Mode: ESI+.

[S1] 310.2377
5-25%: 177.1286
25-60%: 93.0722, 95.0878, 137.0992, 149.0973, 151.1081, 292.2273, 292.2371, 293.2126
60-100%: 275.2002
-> The ion is C18H32NO3+. Elutes at 336 s.

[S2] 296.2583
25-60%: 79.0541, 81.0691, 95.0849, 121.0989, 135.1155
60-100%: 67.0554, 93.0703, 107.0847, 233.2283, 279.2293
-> Best ion formula, uncertain: C18H34NO2+. A better scan would help confirm this. Elutes at 342 s.

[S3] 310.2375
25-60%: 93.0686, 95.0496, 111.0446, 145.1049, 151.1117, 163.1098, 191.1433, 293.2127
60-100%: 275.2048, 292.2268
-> The ion is C18H32NO3+. Estimated probability 0.98. Elutes at 338 s.
Assigned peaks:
  93.0686 C7H9+
  95.0496 C6H7O+
  111.0446 C6H7O2+
  151.1117 C10H15O+
  191.1433 C13H19O+
  292.2268 C18H30NO2+ (loss of H2O)
  293.2127 C18H29O3+ (loss of NH3)

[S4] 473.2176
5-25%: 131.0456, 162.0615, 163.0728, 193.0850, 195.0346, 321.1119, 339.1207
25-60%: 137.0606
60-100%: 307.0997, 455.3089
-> Best ion formula, uncertain: C26H33O8+. A better scan would help confirm this. Much of the strong signal is not assigned to this ion. Elutes at 340 s.

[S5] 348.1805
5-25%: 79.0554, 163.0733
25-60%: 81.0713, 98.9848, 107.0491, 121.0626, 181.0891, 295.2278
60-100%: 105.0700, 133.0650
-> The ion is C19H26NO5+. A better scan would help confirm this. Estimated probability 0.98. Elutes at 332 s.
Assigned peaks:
  79.0554 C6H7+
  105.0700 C8H9+
  107.0491 C7H7O+
  133.0650 C9H9O+
  181.0891 C13H11N+•

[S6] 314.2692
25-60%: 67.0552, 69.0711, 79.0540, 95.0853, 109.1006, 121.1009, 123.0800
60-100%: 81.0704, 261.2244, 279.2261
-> The ion is C18H36NO3+. Estimated probability 1.00. Elutes at 353 s.
Assigned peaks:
  67.0552 C5H7+
  69.0711 C5H9+
  79.0540 C6H7+
  81.0704 C6H9+
  95.0853 C7H11+
  109.1006 C8H13+
  121.1009 C9H13+
  123.0800 C8H11O+

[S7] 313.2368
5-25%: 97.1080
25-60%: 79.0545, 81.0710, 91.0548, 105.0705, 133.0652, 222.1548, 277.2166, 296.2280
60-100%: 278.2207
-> Ion C18H33O4+, likely [M+H]+ of C18H32O4; structure open. Much of the strong signal is not assigned to this ion. Elutes at 333 s.

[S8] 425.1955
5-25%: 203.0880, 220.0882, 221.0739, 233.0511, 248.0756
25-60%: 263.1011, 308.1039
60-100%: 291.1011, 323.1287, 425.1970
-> Best ion formula, uncertain: C25H29O6+. A better scan would help confirm this. Estimated probability 0.79. Elutes at 340 s.
Assigned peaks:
  220.0882 C16H12O+•
  291.1011 C19H15O3+
  308.1039 C19H16O4+•
  323.1287 C20H19O4+
  425.1970 precursor

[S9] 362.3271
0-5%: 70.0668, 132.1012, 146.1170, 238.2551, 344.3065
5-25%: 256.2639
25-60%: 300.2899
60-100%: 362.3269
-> [M+H]+ of C20H43NO4; a weak lead is CCCCCCCCCCCCN(CCOCCO)CCOCCO or something close to it. Likely class: Organonitrogen compounds. Estimated probability 0.54. Elutes at 343 s.
Assigned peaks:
  132.1012 C6H14NO2+
  146.1170 C7H16NO2+
  256.2639 C16H34NO+
  300.2899 C18H38NO2+ (loss of C2H6O2)
  362.3269 precursor
Structure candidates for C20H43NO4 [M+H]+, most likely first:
  CCCCCCCCCCCCN(CCOCCO)CCOCCO, p=0.54
  other, p=0.46

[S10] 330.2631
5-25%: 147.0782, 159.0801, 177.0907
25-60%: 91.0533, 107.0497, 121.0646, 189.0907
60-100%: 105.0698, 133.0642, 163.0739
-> Best ion formula, uncertain: C18H36NO4+. Estimated probability 0.77. Elutes at 338 s.
Assigned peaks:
  91.0533 C7H7+
  105.0698 C8H9+
  107.0497 C7H7O+
  121.0646 C8H9O+
  133.0642 C9H9O+
  159.0801 C11H11O+
  177.0907 C11H13O2+

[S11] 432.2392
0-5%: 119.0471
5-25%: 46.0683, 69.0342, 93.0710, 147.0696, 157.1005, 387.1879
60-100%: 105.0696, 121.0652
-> Best ion formula, uncertain: C24H34NO6+. Estimated probability 0.85. Elutes at 341 s.
Assigned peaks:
  69.0342 C4H5O+
  93.0710 C7H9+
  105.0696 C8H9+
  121.0652 C8H9O+
  157.1005 C12H13+

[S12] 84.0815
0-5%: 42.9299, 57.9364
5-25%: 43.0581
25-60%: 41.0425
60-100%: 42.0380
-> Best ion formula, uncertain: C5H10N+. This ion alone may not settle the call. Much of the strong signal is not assigned to this ion. Elutes at 337 s.

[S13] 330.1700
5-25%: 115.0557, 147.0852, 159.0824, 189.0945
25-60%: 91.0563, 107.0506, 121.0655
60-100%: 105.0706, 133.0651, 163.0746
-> [M+NH4]+ of C19H20O4; a weak lead is c1cc(OCC2CO2)ccc1Cc1ccc(OCC2CO2)cc1 or something close to it. Likely class: Benzene and substituted derivatives. Estimated probability 0.56. Elutes at 351 s.
Assigned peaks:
  105.0706 C8H9+
  121.0655 C8H9O+
  133.0651 C9H9O+
  163.0746 C10H11O2+
Structure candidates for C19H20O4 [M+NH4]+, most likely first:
  c1cc(OCC2CO2)ccc1Cc1ccc(OCC2CO2)cc1, p=0.30
  c1ccc(OCC2CO2)c(Cc2ccccc2OCC2CO2)c1, p=0.12
  c1ccc(OCC2CO2)c(Cc2ccc(OCC3CO3)cc2)c1, p=0.07
  other, p=0.51

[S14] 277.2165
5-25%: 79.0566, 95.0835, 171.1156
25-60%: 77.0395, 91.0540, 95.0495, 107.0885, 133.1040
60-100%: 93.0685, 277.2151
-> The ion is C18H29O2+. May be an in-source fragment. Elutes at 342 s.

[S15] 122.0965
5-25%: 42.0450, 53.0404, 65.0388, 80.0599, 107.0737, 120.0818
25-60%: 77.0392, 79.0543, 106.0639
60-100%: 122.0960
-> Ion C8H12N+, likely [M+H]+ of C8H11N; structure open. A better scan would help confirm this. Estimated probability 0.92. Elutes at 341 s.
Assigned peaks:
  65.0388 C5H5+ (loss of C3H7N)
  77.0392 C6H5+ (loss of C2H7N)
  79.0543 C6H7+ (loss of C2H5N)
  107.0737 C7H9N+•
  122.0960 precursor
Structure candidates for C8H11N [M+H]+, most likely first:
  2,4,6-Trimethylpyridine, Cc1cc(C)nc(C)c1, p=0.43
  2,3,6-trimethylpyridine, Cc1ccc(C)c(C)n1, p=0.06
  other, p=0.51

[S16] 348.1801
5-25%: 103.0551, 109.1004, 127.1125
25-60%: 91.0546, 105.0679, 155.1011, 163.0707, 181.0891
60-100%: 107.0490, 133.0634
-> The ion is C19H26NO5+. A better scan would help confirm this. Elutes at 341 s.

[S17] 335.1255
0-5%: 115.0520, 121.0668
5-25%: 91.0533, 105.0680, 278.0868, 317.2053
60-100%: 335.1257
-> Best ion formula, uncertain: C19H20NaO4+. This ion alone may not settle the call. Elutes at 342 s.

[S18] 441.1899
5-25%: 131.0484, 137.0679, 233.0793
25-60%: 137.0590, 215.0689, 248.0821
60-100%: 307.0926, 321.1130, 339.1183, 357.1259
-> Tentatively COc1cc(C2Oc3c(OC)cc(C=CC=O)cc3C2COC(=O)CC(C)C)ccc1O (C25H28O7, [M+H]+). Elutes at 332 s.

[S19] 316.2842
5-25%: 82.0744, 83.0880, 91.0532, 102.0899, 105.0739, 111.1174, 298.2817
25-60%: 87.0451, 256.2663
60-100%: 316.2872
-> Best ion formula, uncertain: C18H38NO3+. May be an in-source fragment. Elutes at 353 s.

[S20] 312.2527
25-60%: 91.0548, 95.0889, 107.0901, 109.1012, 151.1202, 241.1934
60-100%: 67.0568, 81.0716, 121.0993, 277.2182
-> Best ion formula, uncertain: C18H34NO3+. Much of the strong signal is not assigned to this ion. Elutes at 351 s.

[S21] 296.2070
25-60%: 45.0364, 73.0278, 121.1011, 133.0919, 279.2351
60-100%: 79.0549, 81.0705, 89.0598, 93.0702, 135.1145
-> Low-mass fragments fit 93.0702 C7H9+, 89.0598 C4H9O2+, 81.0705 C6H9+, 79.0549 C6H7+, 73.0278 C3H5O2+. Elutes at 339 s.

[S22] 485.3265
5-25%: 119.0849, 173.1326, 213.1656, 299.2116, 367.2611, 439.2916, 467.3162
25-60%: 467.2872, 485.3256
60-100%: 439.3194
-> Ion C30H45O5+, likely [M+H]+ of C30H44O5; structure open. Estimated probability 0.86. Elutes at 341 s.
Assigned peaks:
  119.0849 C9H11+
  173.1326 C13H17+
  367.2611 C25H35O2+
  439.3194 C29H43O3+ (loss of CH2O2)
  467.3162 C30H43O4+ (loss of H2O)
  485.3256 precursor

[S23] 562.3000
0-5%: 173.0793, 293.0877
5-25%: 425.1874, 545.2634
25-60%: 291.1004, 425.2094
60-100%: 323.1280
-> Best ion formula, uncertain: C30H44NO9+. Much of the strong signal is not assigned to this ion. Elutes at 342 s.

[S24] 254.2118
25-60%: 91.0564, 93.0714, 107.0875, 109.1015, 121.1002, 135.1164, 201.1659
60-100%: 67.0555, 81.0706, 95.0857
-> The ion is C15H28NO2+. A better scan would help confirm this. Elutes at 341 s.

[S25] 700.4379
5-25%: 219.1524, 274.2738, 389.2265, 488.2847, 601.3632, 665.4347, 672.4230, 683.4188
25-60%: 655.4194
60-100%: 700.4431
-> Mass differences fit CH3NO to 655.4194. Elutes at 348 s.

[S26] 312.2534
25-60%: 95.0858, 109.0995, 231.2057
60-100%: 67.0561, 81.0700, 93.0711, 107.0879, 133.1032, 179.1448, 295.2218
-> The ion is C18H34NO3+. A better scan would help confirm this. Elutes at 353 s.

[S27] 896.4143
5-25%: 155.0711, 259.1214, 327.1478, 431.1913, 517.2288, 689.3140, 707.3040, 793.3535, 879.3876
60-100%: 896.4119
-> Best ion formula, uncertain: C40H66NO21+. A better scan would help confirm this. Estimated probability 0.89. Elutes at 339 s.
Assigned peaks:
  155.0711 C8H11O3+
  259.1214 C15H17NO3+•
  327.1478 C19H21NO4+•
  431.1913 C20H31O10+
  517.2288 C24H37O12+
  689.3140 C28H51NO18+•
  707.3040 C31H49NO17+•
  793.3535 C36H57O19+
  879.3876 C40H63O21+ (loss of NH3)
  896.4119 precursor

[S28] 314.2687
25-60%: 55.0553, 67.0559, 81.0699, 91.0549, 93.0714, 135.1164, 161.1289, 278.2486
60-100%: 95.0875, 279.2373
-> Best ion formula, uncertain: C18H36NO3+. A better scan would help confirm this. Much of the strong signal is not assigned to this ion. Elutes at 334 s.

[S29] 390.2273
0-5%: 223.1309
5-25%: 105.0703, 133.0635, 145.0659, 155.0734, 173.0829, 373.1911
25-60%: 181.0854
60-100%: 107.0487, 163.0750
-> Ion C22H32NO5+, likely [M+NH4]+ of C22H28O5; structure open. Likely class: Benzene and substituted derivatives. Estimated probability 0.89. Elutes at 350 s.
Assigned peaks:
  105.0703 C8H9+
  107.0487 C7H7O+
  145.0659 C10H9O+
  163.0750 C10H11O2+
  181.0854 C10H13O3+
Structure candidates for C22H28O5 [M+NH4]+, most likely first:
  CC(C)OCC(O)COc1ccc(Cc2ccc(OCC3CO3)cc2)cc1 (in silico), p=0.16
  other, p=0.84

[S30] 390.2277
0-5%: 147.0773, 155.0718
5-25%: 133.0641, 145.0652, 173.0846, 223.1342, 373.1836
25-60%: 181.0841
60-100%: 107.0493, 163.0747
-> Ion C22H32NO5+, likely [M+NH4]+ of C22H28O5; structure open. Likely class: Benzene and substituted derivatives. Estimated probability 0.89. Elutes at 352 s.
Assigned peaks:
  107.0493 C7H7O+
  133.0641 C9H9O+
  145.0652 C10H9O+
  163.0747 C10H11O2+
  223.1342 C13H19O3+
Structure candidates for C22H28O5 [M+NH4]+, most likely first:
  CC(C)OCC(O)COc1ccc(Cc2ccc(OCC3CO3)cc2)cc1 (in silico), p=0.16
  other, p=0.84

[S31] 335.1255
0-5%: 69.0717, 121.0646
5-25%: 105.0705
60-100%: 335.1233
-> Ion C19H20NaO4+, likely [M+Na]+ of C19H20O4; structure open. This ion alone may not settle the call. Estimated probability 0.76. Elutes at 338 s.
Assigned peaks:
  105.0705 C8H9+
  121.0646 C8H9O+
  335.1233 precursor

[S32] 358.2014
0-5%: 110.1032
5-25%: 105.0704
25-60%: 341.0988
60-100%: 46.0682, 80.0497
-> Best ion formula, uncertain: C21H28NO4+. Much of the strong signal is not assigned to this ion. Elutes at 337 s.

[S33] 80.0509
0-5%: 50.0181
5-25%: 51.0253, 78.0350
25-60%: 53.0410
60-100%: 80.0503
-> Mass differences fit HCN to 53.0410. Low-mass fragments fit 78.0350 C5H4N+. Elutes at 336 s.

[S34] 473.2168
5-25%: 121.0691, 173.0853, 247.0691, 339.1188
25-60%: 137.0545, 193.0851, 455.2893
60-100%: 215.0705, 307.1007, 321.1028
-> Best ion formula, uncertain: C26H33O8+. A better scan would help confirm this. Much of the strong signal is not assigned to this ion. Elutes at 341 s.

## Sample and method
Source given for the study: unidentified soil organisms
Acquired on: TripleTOF 5600
Study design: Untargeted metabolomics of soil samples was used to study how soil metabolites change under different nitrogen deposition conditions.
Method: positive mode, TripleTOF 5600
Material: soil
Title: Nitrogen deposition soil samples
Tags: untargeted soil metabolomics
